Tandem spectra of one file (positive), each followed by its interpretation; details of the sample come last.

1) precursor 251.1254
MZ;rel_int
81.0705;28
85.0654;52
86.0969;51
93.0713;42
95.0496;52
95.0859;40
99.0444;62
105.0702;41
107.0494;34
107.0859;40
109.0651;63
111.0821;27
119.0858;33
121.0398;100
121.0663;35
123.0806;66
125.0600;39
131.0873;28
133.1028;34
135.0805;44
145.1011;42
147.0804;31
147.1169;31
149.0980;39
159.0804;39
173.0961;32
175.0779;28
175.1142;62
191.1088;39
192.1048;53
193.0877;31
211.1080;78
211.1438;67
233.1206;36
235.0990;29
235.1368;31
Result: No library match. No formula scored well. Fragments with one fitting formula: 125.0600 C7H9O2+, 109.0651 C7H9O+, 107.0859 C8H11+, 99.0444 C5H7O2+, 95.0859 C7H11+, 95.0496 C6H7O+, 86.0969 C5H12N+, 85.0654 C5H9O+, 81.0705 C6H9+. Often a marker: 86.0969 (leucine or isoleucine immonium); isomers are possible. Elutes at 2.2 min.

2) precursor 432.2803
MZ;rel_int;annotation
85.0289;9;C4H5O2+
86.0969;6;
87.0446;10;C4H7O2+
89.0602;100;C4H9O2+ from *CCOCCO
90.0635;6;
97.0289;8;C5H5O2+
115.0393;13;C5H7O3+
133.0496;13;C5H9O4+
133.0860;76;C6H13O3+ from *CCOCCOCCO
134.0893;5;
145.0495;5;C6H9O4+
151.0390;13;C8H7O3+
177.1120;21;C8H17O4+ from *CCOCCOCCOCCO
221.1379;5;C10H21O5+ from *CCOCCOCCOCCOCCO
303.0858;22;
415.2531;21;C18H39O10+ (loss of NH3)
416.2573;5;
Result: Likely Nonaethylene glycol, OCCOCCOCCOCCOCCOCCOCCOCCOCCO (C18H38O10, [M+NH4]+). Class: Organooxygen compounds. Elutes at 2.2 min.
Chance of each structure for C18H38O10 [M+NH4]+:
Nonaethylene glycol, OCCOCCOCCOCCOCCOCCOCCOCCOCCO (84%)
not listed (16%)

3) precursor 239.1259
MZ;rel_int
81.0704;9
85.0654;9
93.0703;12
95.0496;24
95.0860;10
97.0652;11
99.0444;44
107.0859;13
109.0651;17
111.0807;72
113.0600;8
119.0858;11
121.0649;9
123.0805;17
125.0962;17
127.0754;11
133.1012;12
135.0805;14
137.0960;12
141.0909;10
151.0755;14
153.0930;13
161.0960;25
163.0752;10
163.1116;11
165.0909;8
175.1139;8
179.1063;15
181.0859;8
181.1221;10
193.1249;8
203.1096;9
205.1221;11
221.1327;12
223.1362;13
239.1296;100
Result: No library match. No formula scored well. Fragments with one fitting formula: 133.1012 C10H13+, 125.0962 C8H13O+, 121.0649 C8H9O+, 113.0600 C6H9O2+, 111.0807 C7H11O+, 99.0444 C5H7O2+, 97.0652 C6H9O+, 95.0860 C7H11+, 85.0654 C5H9O+, 81.0704 C6H9+. Elutes at 2.2 min.

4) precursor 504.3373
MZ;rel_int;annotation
87.0446;6;C4H7O2+
89.0602;100;C4H9O2+
90.0635;4;
133.0860;83;C6H13O3+
134.0894;6;
177.1121;30;C8H17O4+
221.1382;7;C10H21O5+
459.2796;29;C20H43O11+ (loss of C2H7N)
460.2831;8;
504.3370;16;C22H50NO11+ (precursor)
Result: Tentatively CCOCCOCCOCCOCCOCCOCCOCCOCCOCCOCCO (C22H46O11, [M+NH4]+). Class: Organooxygen compounds. Elutes at 2.3 min.
Chance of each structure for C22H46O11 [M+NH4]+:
CCOCCOCCOCCOCCOCCOCCOCCOCCOCCOCCO (64%)
OCCOCCOCCOCCOCCCCOCCOCCOCCOCCOCCO (3%)
not listed (33%)

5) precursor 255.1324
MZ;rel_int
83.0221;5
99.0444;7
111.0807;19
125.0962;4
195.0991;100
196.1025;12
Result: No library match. No formula scored well. Fragments with one fitting formula: 111.0807 C7H11O+, 99.0444 C5H7O2+. Elutes at 2.2 min.

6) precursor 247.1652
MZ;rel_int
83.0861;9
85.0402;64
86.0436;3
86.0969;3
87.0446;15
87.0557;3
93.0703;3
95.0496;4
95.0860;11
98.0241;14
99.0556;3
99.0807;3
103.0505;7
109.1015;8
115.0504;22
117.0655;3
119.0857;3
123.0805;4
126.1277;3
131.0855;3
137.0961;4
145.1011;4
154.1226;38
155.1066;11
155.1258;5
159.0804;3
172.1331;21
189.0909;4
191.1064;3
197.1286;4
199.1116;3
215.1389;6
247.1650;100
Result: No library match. Tentative formulas, best first: C11H23N2O4+ 0.47. Precursor loses C2H5NO2 to 172.1331. Fragments with one fitting formula: 115.0504 C4H7N2O2+, 109.1015 C8H13+, 95.0860 C7H11+, 87.0446 C4H7O2+, 86.0969 C5H12N+, 85.0402 C3H5N2O+, 83.0861 C6H11+. Elutes at 2.2 min.

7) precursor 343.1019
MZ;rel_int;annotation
81.0341;7;C5H5O+
89.0602;11;C4H9O2+
109.0287;4;C6H5O2+
133.0860;8;C6H13O3+
140.0467;5;
155.0701;5;C8H11O3+
181.0495;100;C9H9O4+
182.0528;12;
325.0918;8;C15H17O8+ (loss of H2O)
327.2008;5;
Result: [M+H-H2O]+ of C15H20O10; a weak lead is COc1cc(C(=O)OCC2OC(O)C(O)C(O)C2O)cc(OC)c1O or something close to it. Elutes at 2.2 min.
Chance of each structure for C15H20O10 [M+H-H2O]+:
COc1cc(C(=O)OCC2OC(O)C(O)C(O)C2O)cc(OC)c1O (38%)
Benzoic acid + 1O, 2MeO, O-Hex, COc1cc(C(=O)OC2OC(CO)C(O)C(O)C2O)cc(OC)c1O (9%)
not listed (53%)

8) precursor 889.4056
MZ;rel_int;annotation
111.0443;6;C6H7O2+
193.0858;11;C11H13O3+
199.1115;4;C14H15O+
217.1221;5;C14H17O2+
247.1326;17;C15H19O3+
265.1432;100;C15H21O4+
266.1465;16;
Result: [2M+H]+ of C21H32O10; a weak lead is dihydrophaseic acid 4-O-glucoside, CC(C=CC1(O)C2(C)COC1(C)CC(OC1OC(CO)C(O)C(O)C1O)C2)=CC(=O)O or something close to it. This ion alone may not settle the call. Elutes at 2.2 min.

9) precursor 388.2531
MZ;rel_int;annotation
86.0970;16;
87.0446;6;C4H7O2+
89.0602;100;C4H9O2+ from *CCOCCO
90.0636;5;
123.0443;7;C7H7O2+
133.0860;72;C6H13O3+ from *CCOCCOCCO
134.0893;5;
158.0810;4;C7H12NO3+
176.0918;7;C7H14NO4+
177.1121;21;C8H17O4+ from *CCOCCOCCOCCO
185.1647;4;
209.1531;5;C13H21O2+
219.0652;5;
371.2272;31;C16H35O9+ (loss of NH3)
372.2313;8;
Result: Likely Octaethylene glycol, OCCOCCOCCOCCOCCOCCOCCOCCO (C16H34O9, [M+NH4]+). Class: Organooxygen compounds. Elutes at 2.2 min.
Chance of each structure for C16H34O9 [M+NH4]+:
Octaethylene glycol, OCCOCCOCCOCCOCCOCCOCCOCCO (86%)
not listed (14%)

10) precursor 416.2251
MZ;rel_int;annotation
81.0705;10;C6H9+
84.0449;5;C4H6NO+
84.0813;8;C5H10N+
86.0969;19;C5H12N+
89.0602;36;C4H9O2+
99.0445;7;C5H7O2+
102.0916;8;C5H12NO+
115.0392;7;C5H7O3+
123.1170;35;C9H15+
133.0860;25;C6H13O3+
145.0495;19;C6H9O4+
158.0813;6;C7H12NO3+
159.0652;11;C7H11O4+
162.0759;4;C6H12NO4+
176.0914;9;C7H14NO4+
177.1121;6;C8H17O4+
197.1286;7;
202.1073;100;C9H16NO4+
203.1107;12;
215.1389;6;
216.1229;48;C10H18NO4+
217.1258;7;
416.2274;62;C20H34NO8+ (precursor)
Result: Ion formula probably C20H34NO8+. A better scan would help confirm this. Elutes at 2.2 min.

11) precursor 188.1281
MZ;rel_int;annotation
79.0548;6;C6H7+
83.0861;11;C6H11+
93.0703;5;C7H9+ (loss of C2H9NO3)
97.1016;23;C7H13+ (loss of C2H5NO3)
107.0858;28;C8H11+ (loss of CH7NO3)
124.1122;12;C8H14N+ (loss of CH2O2 + H2O)
125.0962;35;C8H13O+ (loss of CH5NO2)
135.0804;23;C9H11O+ (loss of 2 H2O + NH3)
142.1226;21;C8H16NO+ (loss of CH2O2)
152.1068;8;C9H14NO+ (loss of 2 H2O)
153.0909;19;C9H13O2+ (loss of H2O + NH3)
170.1174;100;C9H16NO2+ (loss of H2O)
171.1205;13;
Result: Tentatively 9-amino-9-oxononanoic acid, NC(=O)CCCCCCCC(=O)O (C9H17NO3, [M+H]+). Class: Fatty Acyls. Elutes at 2.2 min.
Chance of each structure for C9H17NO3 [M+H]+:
9-amino-9-oxononanoic acid, NC(=O)CCCCCCCC(=O)O (53%)
8-amino-7-oxononanoic acid, CC(N)C(=O)CCCCCC(=O)O (7%)
8-amino-2-methyl-8-oxooctanoic acid, CC(CCCCCC(N)=O)C(=O)O (5%)
not listed (35%)

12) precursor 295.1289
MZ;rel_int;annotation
79.0548;4;C6H7+
85.0290;8;C4H5O2+
85.0654;16;C5H9O+
87.0446;8;C4H7O2+
93.0704;5;C7H9+
95.0496;6;C6H7O+
95.0859;5;C7H11+
97.0289;11;C5H5O2+
97.0411;4;
99.0445;11;C5H7O2+
107.0495;5;C7H7O+
107.0859;4;C8H11+
109.0651;8;C7H9O+
111.0807;5;C7H11O+
115.0393;10;C5H7O3+
121.0400;4;C6H5N2O+
123.0807;5;
125.0599;7;C7H9O2+
126.0915;5;C7H12NO+
131.0493;5;C9H7O+
133.0511;10;
133.0665;9;
135.0804;5;C9H11O+
139.0502;27;C6H7N2O2+
145.0514;6;C9H7NO+•
199.0756;4;C13H11O2+ (loss of CH8N2O3)
209.1168;10;C12H17O3+ (loss of C2H2N2O2)
211.0755;15;
237.0906;10;
249.0913;7;
253.0854;8;
259.1102;5;
277.1201;27;
278.1292;6;
279.1392;4;
295.1277;100;C14H19N2O5+ (precursor)
Result: Ion C14H19N2O5+, likely [M+H]+ of C14H18N2O5; structure open. A better scan would help confirm this. Elutes at 2.2 min.

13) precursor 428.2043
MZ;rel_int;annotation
86.0969;16;C5H12N+
104.1073;84;C5H14NO+
105.1106;5;
124.9999;6;C2H6O4P+
154.1226;6;C9H16NO+
172.1330;6;C9H18NO2+
184.0733;100;C5H15NO4P+
185.0769;6;
410.1933;7;C17H33NO8P+ (loss of H2O)
428.2039;23;C17H35NO9P+ (precursor)
Result: Probably LPC 9:1;O2, C17H34NO9P, as [M+H]+. Elutes at 2.3 min.

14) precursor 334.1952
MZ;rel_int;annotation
84.0450;4;C4H6NO+
86.0969;72;C5H12N+
87.1002;4;
102.0553;12;C4H8NO2+
125.0961;4;C8H13O+
129.0659;11;C5H9N2O2+
147.0763;23;C5H11N2O3+
155.1177;5;C8H15N2O+
160.1331;100;C8H18NO2+
161.1365;11;
173.1284;13;C8H17N2O2+
175.0713;16;C6H11N2O4+
183.1132;7;C9H15N2O2+
215.1277;60;C11H19O4+
216.1309;8;
247.1650;15;C11H23N2O4+ (loss of C3H5NO2)
316.1858;5;C14H26N3O5+ (loss of H2O)
Result: Ion formula probably C14H28N3O6+. A better scan would help confirm this. Elutes at 2.3 min.

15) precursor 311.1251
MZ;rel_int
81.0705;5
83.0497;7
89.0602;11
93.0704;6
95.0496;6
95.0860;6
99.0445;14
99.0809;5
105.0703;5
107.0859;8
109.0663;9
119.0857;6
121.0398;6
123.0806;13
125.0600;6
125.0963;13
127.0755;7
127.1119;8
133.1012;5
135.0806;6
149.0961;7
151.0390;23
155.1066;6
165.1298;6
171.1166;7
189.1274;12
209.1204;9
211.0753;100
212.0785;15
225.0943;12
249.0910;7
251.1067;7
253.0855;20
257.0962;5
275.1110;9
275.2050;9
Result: Ion formula probably C14H19N2O6+. The call may need more than this one scan. Much of the strong signal is not assigned to this ion. Elutes at 2.2 min.

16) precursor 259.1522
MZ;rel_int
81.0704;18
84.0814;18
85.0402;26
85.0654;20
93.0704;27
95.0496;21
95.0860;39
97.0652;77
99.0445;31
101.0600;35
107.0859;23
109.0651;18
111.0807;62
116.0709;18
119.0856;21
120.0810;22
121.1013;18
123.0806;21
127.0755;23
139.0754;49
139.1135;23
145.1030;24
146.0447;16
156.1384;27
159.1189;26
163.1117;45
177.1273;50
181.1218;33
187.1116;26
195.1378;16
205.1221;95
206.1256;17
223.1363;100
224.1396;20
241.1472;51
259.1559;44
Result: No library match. No formula scored well. Fragments with one fitting formula: 156.1384 C9H18NO+, 127.0755 C7H11O2+, 121.1013 C9H13+, 120.0810 C8H10N+, 119.0856 C9H11+, 107.0859 C8H11+, 95.0860 C7H11+, 93.0704 C7H9+, 85.0402 C3H5N2O+, 84.0814 C5H10N+, 81.0704 C6H9+. Often a marker: 120.0810 (phenylalanine immonium), 84.0814 (lysine or pipecolate immonium); isomers are possible. Elutes at 2.2 min.

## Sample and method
Listed for the study as a whole: Homo sapiens, environmental samples
Mass spectrometer: Orbitrap (Q-Exactive)
Preparation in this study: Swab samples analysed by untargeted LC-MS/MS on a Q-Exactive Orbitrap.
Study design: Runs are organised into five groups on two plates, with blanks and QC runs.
Material: swab
